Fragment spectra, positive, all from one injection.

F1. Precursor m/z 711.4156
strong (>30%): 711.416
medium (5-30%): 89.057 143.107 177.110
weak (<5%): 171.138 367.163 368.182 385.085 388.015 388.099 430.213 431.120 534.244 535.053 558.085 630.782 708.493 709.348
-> Tentative composition C32H64NaO15+. This ion alone may not settle the call. It comes off at 4.5 min.

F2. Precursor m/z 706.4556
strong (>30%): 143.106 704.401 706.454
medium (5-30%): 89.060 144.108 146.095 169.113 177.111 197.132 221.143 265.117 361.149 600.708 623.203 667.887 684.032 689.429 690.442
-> Tentative composition C32H68NO15+. A better scan would help confirm this. It comes off at 4.5 min.

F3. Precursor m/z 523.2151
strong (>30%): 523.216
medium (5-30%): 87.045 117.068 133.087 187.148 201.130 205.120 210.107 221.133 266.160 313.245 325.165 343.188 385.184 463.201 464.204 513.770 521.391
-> Tentative composition C24H36NaO11+. A better scan would help confirm this. It comes off at 4.5 min.

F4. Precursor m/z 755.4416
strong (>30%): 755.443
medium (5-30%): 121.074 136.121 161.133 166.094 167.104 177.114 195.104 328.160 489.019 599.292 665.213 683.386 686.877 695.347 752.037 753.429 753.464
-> Tentative composition C34H68NaO16+. This ion alone may not settle the call. It comes off at 4.5 min.

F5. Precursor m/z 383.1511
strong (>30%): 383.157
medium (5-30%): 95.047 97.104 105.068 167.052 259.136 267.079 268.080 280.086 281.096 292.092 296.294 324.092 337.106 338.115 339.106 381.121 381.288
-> Unknown. It comes off at 4.5 min.

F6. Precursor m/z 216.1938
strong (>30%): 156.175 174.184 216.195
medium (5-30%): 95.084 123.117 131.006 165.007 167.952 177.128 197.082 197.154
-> Fragments with one fitting formula: 174.184 C10H24NO+. It comes off at 4.5 min.

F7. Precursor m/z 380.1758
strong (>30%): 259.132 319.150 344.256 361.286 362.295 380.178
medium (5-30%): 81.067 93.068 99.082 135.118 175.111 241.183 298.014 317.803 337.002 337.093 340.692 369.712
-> Tentative composition C18H28NaO7+. What was isolated is the M+1 isotope of that ion. It comes off at 4.6 min.

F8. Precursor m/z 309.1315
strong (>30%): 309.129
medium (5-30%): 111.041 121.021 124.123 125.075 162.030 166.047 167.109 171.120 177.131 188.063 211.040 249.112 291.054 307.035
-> Tentative composition C14H22NaO6+. A better scan would help confirm this. It comes off at 4.6 min.

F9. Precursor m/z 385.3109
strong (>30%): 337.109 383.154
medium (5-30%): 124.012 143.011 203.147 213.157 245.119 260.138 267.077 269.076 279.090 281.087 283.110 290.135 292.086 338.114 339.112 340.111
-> Tentative composition C26H41O2+. A better scan would help confirm this. Much of the strong signal is not assigned to this ion. It comes off at 4.6 min.

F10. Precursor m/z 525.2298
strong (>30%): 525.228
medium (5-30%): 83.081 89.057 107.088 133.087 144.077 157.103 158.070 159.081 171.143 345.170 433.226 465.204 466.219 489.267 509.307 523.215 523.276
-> Tentative composition C24H38NaO11+. A better scan would help confirm this. It comes off at 4.6 min.

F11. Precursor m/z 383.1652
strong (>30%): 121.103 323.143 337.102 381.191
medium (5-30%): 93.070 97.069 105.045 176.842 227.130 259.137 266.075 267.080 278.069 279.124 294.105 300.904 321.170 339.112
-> Neutral losses: C2H4O2 to 323.143. Fragments with one fitting formula: 105.045 C6H5N2+, 93.070 C7H9+. It comes off at 4.6 min.

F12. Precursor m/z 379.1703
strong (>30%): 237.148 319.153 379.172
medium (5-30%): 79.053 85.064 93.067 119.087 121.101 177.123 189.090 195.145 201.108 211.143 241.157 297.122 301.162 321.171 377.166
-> Ion C18H28NaO7+, likely [M+Na]+ of C18H28O7; structure open. A better scan would help confirm this. Estimated probability 0.92. It comes off at 4.6 min.
Peak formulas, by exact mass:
79.053 = C6H7+
85.064 = C5H9O+
121.101 = C9H13+
189.090 = C12H13O2+ (loss of C6H15NaO5)
201.108 = C8H18NaO4+ (loss of C10H10O3)
237.148 = C14H21O3+ (loss of C4H7NaO4)
241.157 = C15H22NaO+ (loss of C3H6O6)
321.171 = C18H25O5+ (loss of H3NaO2)

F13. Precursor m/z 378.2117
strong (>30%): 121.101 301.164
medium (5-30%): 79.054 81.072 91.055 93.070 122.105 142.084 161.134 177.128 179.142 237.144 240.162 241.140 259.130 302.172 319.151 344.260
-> The ion is C17H32NO8+. A better scan would help confirm this. Estimated probability 0.94. It comes off at 4.7 min.
Peak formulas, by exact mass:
79.054 = C6H7+
91.055 = C7H7+
93.070 = C7H9+
121.101 = C9H13+
301.164 = C15H25O6+ (loss of C2H7NO2)

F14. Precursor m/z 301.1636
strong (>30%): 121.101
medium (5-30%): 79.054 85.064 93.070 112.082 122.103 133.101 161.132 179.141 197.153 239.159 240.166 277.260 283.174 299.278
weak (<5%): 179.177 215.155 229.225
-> The ion is C15H25O6+. A better scan would help confirm this. Estimated probability 0.92. It comes off at 4.7 min.
Peak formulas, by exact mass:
79.054 = C6H7+
85.064 = C5H9O+
93.070 = C7H9+
121.101 = C9H13+ (loss of C6H12O6)
133.101 = C10H13+ (loss of C5H12O6)
161.132 = C12H17+ (loss of C3H8O6)
197.153 = C12H21O2+ (loss of C3H4O4)

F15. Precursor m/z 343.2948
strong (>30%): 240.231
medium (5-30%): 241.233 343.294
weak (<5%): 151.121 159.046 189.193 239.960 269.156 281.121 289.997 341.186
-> The ion is C19H39N2O3+. Likely class: Carboxylic acids and derivatives. A better scan would help confirm this. Estimated probability 0.97. It comes off at 4.7 min.
Peak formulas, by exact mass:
240.231 = C15H30NO+ (loss of C4H9NO2)

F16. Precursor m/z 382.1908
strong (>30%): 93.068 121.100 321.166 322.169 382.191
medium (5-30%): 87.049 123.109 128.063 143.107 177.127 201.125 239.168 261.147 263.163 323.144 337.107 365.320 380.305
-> Tentative composition C18H30NaO7+. What was isolated is the M+1 isotope of that ion. Estimated probability 0.62. It comes off at 4.7 min.

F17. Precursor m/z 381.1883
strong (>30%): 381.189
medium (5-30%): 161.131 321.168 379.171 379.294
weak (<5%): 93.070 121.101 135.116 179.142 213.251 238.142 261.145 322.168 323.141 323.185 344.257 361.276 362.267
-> Tentative composition C18H30NaO7+. It comes off at 4.7 min.

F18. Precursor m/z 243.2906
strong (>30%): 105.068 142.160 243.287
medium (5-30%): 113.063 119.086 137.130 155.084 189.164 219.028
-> Unassigned. It comes off at 4.7 min.

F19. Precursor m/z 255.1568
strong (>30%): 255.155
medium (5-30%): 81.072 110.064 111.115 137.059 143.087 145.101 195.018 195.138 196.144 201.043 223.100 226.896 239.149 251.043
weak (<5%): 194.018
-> Tentative composition C12H24NaO4+. A better scan would help confirm this. It comes off at 4.8 min.

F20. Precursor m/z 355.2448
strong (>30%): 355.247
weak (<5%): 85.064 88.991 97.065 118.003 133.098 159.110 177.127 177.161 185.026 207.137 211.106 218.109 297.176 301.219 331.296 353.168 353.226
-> Tentative composition C18H36NaO5+. This ion alone may not settle the call. It comes off at 4.8 min.

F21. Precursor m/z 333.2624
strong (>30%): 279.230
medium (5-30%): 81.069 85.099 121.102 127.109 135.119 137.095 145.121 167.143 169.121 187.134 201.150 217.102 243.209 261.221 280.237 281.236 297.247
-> Tentative composition C18H37O5+. Estimated probability 0.60. It comes off at 4.8 min.
Peak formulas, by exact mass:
81.069 = C6H9+
137.095 = C9H13O+ (loss of C9H24O4)
145.121 = C8H17O2+ (loss of C10H20O3)
167.143 = C11H19O+ (loss of C7H18O4)
243.209 = C18H27+ (loss of H10O5)
261.221 = C18H29O+ (loss of H8O4)
279.230 = C18H31O2+ (loss of 3 H2O)
Ranked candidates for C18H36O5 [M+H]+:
Isophloionolic acid, O=C(O)CCCCCCCC(O)C(O)CCCCCCCCO 14%
9,10,12-trihydroxyoctadecanoic acid, CCCCCCC(O)CC(O)C(O)CCCCCCCC(=O)O 6%
9,10,13-trihydroxystearic acid, CCCCCC(O)CCC(O)C(O)CCCCCCCC(=O)O 3%
none of these 77%

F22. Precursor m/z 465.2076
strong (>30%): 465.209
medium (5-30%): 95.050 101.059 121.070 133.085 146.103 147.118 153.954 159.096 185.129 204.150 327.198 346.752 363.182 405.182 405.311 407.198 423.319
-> Tentative composition C22H34NaO9+. A better scan would help confirm this. It comes off at 4.8 min.

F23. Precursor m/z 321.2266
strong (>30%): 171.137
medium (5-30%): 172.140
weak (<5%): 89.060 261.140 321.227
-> [M+H]+ of C16H32O6, probably 2-[2-[2-(2-hydroxyethoxy)ethoxy]ethoxy]ethyl octanoate, CCCCCCCC(=O)OCCOCCOCCOCCO. Likely class: Fatty Acyls. Estimated probability 0.81. It comes off at 4.9 min.
Peak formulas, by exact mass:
171.137 = C10H19O2+ (loss of C6H14O4)
321.227 = C16H33O6+ precursor
Ranked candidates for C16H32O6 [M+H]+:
2-[2-[2-(2-hydroxyethoxy)ethoxy]ethoxy]ethyl octanoate, CCCCCCCC(=O)OCCOCCOCCOCCO 81%
none of these 19%

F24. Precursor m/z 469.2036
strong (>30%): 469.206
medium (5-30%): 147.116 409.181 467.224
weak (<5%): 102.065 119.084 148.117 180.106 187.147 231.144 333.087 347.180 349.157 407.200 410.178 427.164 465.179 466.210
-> Tentative composition C21H34NaO10+. A better scan would help confirm this. It comes off at 4.9 min.

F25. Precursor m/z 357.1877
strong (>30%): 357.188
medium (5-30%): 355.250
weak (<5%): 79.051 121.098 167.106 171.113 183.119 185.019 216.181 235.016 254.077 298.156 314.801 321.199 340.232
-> Tentative composition C16H30NaO7+. Possibly formed in the source. It comes off at 4.9 min.

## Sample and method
Organism: Homo sapiens
Instrument: maXis impact HD
Method: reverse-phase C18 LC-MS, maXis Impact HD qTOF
Material: stool (fecal swab)
Extract: 90% ethanol-water
Title: American Gut Phase 1 - Metabolomics
Tags: human, stool, fecal, metabolome
